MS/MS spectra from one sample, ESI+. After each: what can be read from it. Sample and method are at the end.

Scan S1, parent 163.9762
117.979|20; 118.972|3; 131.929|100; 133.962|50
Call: Reads as inorganic or metal-containing ion. A better scan would help confirm this. (p = 0.74). Retention 0.6 min.

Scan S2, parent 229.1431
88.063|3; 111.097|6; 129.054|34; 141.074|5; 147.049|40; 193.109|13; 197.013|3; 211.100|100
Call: Best ion formula, uncertain: C12H21O4+. A better scan would help confirm this. Some main peaks are unassigned, so the spectrum may be mixed. Retention 0.6 min.

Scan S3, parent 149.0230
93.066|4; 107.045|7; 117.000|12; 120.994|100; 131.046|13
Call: Best ion formula, uncertain: C8H5O3+. A better scan would help confirm this. Some main peaks are unassigned, so the spectrum may be mixed. Retention 0.6 min.

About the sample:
Organism: Homo sapiens
Instrument: LTQ Orbitrap Velos (Thermo Scientific)
This injection: material: maternal plasma
Study: MetaboLights MTBLS146 - GNPS Pregnancy-Induced Metabolic Phenotype Variations in Maternal Plasma
